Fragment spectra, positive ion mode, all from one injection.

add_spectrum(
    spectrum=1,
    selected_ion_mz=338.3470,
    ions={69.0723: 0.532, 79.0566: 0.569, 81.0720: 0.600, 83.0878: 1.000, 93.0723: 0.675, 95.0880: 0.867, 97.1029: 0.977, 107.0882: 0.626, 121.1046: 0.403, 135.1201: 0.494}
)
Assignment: Formula: undetermined. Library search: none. It comes off at 10.9 min.

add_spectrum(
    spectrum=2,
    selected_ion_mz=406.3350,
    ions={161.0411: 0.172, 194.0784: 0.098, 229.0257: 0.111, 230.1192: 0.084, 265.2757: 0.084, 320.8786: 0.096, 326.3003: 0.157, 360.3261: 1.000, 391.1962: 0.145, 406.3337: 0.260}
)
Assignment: Tentative composition C25H44NO3+. It comes off at 10.9 min.

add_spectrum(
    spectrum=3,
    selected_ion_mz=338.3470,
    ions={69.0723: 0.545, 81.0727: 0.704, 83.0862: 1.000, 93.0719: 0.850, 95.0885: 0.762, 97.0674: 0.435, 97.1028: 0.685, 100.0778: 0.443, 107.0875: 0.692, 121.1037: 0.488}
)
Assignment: By mass alone: 83.0862 C6H11+. Formula: undetermined. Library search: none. It comes off at 11.0 min.

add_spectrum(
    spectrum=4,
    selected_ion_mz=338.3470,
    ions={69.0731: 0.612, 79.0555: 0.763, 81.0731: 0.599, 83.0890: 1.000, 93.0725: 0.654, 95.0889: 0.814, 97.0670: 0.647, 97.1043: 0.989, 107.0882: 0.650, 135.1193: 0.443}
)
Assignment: By mass alone: 79.0555 C6H7+. Formula: undetermined. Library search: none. It comes off at 11.0 min.

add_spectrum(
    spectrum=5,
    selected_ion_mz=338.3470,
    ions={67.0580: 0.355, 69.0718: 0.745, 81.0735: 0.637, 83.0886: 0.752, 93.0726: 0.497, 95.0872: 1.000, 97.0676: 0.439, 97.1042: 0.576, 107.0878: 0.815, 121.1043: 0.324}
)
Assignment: Formula: undetermined. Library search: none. It comes off at 11.0 min.

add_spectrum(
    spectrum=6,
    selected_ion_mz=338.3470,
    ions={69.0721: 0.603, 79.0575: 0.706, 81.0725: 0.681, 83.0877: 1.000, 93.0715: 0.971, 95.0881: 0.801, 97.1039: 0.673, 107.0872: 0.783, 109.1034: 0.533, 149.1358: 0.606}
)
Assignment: Formula: undetermined. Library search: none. It comes off at 11.0 min.

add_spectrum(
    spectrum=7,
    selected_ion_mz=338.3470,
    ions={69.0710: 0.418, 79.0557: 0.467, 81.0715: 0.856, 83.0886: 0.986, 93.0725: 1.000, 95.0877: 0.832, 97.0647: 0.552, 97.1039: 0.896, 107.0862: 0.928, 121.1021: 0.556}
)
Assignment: By mass alone: 121.1021 C9H13+, 107.0862 C8H11+, 69.0710 C5H9+. Formula: undetermined. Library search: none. It comes off at 11.0 min.

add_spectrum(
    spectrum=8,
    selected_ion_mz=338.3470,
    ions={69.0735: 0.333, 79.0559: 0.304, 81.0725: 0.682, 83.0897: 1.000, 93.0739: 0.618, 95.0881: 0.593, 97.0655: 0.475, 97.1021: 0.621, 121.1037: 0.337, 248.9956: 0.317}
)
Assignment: By mass alone: 97.1021 C7H13+, 97.0655 C6H9O+. Formula: undetermined. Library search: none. It comes off at 11.0 min.

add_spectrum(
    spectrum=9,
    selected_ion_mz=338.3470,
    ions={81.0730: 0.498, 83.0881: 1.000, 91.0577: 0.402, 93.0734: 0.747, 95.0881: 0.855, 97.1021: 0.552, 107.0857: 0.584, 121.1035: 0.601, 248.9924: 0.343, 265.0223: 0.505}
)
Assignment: By mass alone: 107.0857 C8H11+, 97.1021 C7H13+. Formula: undetermined. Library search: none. It comes off at 11.1 min.

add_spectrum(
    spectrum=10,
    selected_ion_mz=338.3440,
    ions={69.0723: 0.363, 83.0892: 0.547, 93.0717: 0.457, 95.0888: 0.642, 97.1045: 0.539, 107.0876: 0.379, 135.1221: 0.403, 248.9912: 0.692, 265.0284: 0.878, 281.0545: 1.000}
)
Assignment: The ion is C22H44NO+. A better scan would help confirm this. Much of the strong signal is not assigned to this ion. It comes off at 11.1 min.

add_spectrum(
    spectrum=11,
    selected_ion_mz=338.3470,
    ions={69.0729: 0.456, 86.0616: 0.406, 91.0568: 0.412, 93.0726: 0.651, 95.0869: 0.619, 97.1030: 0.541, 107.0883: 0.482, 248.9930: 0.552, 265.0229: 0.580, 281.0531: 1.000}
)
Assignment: By mass alone: 95.0869 C7H11+. Formula: undetermined. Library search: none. It comes off at 11.1 min.

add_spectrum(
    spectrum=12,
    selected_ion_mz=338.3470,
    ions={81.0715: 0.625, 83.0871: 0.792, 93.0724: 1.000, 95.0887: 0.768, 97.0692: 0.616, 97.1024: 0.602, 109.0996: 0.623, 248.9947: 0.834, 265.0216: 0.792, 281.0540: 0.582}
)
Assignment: By mass alone: 97.1024 C7H13+. Formula: undetermined. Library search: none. It comes off at 11.1 min.

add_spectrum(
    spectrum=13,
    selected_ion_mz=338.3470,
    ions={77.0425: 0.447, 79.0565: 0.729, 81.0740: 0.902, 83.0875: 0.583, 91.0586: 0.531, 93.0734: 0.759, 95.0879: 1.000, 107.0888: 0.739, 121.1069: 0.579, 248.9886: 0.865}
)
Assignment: Formula: undetermined. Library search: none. It comes off at 11.1 min.

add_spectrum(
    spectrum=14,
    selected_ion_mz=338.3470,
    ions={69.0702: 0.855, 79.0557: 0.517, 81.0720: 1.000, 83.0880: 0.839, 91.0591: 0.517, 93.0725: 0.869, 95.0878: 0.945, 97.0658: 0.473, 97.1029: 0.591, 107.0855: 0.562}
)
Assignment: By mass alone: 97.0658 C6H9O+, 69.0702 C5H9+. Formula: undetermined. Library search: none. It comes off at 11.1 min.

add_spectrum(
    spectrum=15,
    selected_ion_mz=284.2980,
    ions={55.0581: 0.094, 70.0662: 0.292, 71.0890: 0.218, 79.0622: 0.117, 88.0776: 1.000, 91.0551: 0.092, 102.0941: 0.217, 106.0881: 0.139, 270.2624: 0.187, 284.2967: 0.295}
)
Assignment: Tentative composition C18H38NO+. Much of the strong signal is not assigned to this ion. It comes off at 11.1 min.

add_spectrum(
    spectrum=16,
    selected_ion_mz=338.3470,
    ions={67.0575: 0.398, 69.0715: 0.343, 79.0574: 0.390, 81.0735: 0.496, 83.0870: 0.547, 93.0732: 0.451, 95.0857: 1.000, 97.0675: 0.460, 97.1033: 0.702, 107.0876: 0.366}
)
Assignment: By mass alone: 95.0857 C7H11+. Formula: undetermined. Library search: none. It comes off at 11.1 min.

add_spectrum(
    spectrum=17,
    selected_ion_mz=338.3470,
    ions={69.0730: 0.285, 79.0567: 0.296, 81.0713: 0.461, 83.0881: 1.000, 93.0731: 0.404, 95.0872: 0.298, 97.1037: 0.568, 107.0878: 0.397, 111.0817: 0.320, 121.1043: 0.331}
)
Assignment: By mass alone: 111.0817 C7H11O+. Formula: undetermined. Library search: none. It comes off at 11.1 min.

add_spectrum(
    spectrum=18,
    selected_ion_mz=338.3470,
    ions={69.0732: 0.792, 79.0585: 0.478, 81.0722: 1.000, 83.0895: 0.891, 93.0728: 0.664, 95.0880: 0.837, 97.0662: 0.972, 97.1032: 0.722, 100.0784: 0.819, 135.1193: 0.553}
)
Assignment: By mass alone: 97.0662 C6H9O+. Formula: undetermined. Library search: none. It comes off at 11.2 min.

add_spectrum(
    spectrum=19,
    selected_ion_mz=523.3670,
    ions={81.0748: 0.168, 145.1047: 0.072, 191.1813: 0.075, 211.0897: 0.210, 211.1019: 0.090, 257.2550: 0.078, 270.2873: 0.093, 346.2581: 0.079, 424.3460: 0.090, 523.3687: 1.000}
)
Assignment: Tentative composition C30H51O7+. A better scan would help confirm this. It comes off at 11.2 min.

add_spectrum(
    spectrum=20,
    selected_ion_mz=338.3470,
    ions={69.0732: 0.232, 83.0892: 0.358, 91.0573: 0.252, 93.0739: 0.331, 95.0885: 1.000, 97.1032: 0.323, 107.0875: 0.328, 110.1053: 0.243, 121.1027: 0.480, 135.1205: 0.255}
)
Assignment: By mass alone: 121.1027 C9H13+. Formula: undetermined. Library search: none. It comes off at 11.2 min.

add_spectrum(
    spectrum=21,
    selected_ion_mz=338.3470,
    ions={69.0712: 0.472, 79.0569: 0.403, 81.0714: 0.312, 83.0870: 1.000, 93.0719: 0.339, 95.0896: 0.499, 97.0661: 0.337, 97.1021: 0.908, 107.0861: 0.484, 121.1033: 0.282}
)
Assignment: By mass alone: 107.0861 C8H11+, 97.1021 C7H13+, 97.0661 C6H9O+. Formula: undetermined. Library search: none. It comes off at 11.2 min.

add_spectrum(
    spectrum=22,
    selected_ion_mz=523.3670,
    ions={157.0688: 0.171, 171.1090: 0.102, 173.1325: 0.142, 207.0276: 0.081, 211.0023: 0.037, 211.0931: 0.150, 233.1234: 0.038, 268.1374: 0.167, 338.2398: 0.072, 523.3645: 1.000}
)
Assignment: Tentative composition C30H51O7+. A better scan would help confirm this. It comes off at 11.2 min.

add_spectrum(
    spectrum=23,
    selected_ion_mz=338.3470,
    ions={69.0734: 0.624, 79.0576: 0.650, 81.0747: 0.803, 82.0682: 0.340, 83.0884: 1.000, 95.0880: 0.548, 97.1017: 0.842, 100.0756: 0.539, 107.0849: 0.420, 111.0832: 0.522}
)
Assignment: By mass alone: 97.1017 C7H13+. Formula: undetermined. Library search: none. It comes off at 11.2 min.

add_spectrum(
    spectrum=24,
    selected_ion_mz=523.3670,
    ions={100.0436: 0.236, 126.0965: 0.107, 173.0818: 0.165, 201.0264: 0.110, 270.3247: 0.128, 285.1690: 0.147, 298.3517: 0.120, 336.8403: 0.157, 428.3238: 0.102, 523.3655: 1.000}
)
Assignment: Tentative composition C30H51O7+. A better scan would help confirm this. It comes off at 11.2 min.

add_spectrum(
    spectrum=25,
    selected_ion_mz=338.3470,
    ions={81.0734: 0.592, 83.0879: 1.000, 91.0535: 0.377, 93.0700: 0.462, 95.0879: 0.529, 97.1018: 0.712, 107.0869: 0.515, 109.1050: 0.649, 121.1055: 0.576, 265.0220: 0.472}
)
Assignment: By mass alone: 107.0869 C8H11+, 97.1018 C7H13+, 93.0700 C7H9+. Formula: undetermined. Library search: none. It comes off at 11.2 min.

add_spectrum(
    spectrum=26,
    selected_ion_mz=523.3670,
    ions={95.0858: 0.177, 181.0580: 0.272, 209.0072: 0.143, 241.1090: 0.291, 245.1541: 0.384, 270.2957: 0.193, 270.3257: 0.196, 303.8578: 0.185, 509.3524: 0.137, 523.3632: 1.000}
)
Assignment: By mass alone: 95.0858 C7H11+. Formula: undetermined. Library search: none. It comes off at 11.2 min.

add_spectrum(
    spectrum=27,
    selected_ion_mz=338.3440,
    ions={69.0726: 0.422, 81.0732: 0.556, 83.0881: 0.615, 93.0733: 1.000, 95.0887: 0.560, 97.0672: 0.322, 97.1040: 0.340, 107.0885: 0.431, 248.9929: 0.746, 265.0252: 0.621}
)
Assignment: The ion is C22H44NO+. A better scan would help confirm this. Much of the strong signal is not assigned to this ion. It comes off at 11.3 min.

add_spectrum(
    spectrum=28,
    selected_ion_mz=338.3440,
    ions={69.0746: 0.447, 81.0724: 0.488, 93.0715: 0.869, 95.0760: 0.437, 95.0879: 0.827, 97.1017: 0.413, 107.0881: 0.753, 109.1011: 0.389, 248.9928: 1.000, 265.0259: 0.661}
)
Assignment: The ion is C22H44NO+. A better scan would help confirm this. Much of the strong signal is not assigned to this ion. It comes off at 11.3 min.

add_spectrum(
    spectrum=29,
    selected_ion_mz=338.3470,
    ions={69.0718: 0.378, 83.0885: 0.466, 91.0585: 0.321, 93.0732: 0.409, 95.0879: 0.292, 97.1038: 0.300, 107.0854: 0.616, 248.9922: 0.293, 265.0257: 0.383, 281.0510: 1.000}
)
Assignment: Formula: undetermined. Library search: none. It comes off at 11.3 min.

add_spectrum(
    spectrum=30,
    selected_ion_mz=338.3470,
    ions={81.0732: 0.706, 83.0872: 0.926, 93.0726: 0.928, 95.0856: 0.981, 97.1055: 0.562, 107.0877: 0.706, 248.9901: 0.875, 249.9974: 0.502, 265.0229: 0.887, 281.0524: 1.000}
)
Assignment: By mass alone: 95.0856 C7H11+. Formula: undetermined. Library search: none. It comes off at 11.3 min.

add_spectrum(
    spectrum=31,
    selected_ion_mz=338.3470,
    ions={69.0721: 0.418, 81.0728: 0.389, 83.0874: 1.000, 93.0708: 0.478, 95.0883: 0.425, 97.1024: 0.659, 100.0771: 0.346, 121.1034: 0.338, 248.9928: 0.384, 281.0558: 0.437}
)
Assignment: By mass alone: 100.0771 C5H10NO+, 97.1024 C7H13+, 93.0708 C7H9+. Formula: undetermined. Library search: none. It comes off at 11.3 min.

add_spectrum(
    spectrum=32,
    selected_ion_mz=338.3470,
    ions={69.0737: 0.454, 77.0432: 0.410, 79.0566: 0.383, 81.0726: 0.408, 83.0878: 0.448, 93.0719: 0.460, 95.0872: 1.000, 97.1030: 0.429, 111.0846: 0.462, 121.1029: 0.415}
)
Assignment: Formula: undetermined. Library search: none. It comes off at 11.3 min.

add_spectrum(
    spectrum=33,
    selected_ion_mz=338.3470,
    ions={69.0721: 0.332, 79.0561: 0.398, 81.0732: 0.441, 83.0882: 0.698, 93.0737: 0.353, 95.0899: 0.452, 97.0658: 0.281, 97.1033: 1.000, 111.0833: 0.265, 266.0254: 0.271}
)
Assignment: By mass alone: 97.0658 C6H9O+. Formula: undetermined. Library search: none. It comes off at 11.3 min.

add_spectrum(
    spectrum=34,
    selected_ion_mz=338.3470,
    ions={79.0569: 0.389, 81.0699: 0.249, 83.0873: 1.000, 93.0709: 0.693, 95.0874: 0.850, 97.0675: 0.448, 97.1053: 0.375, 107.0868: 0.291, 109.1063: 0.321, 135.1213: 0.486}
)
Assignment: By mass alone: 107.0868 C8H11+, 93.0709 C7H9+, 81.0699 C6H9+. Formula: undetermined. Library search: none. It comes off at 11.3 min.

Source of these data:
Mass spectrometer: Xevo G2 Q-Tof
Preparation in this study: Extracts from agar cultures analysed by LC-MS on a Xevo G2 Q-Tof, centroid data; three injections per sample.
Run type: medium control
Medium: LB
Data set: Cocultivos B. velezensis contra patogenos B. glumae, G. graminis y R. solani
Keywords: coculture
Repository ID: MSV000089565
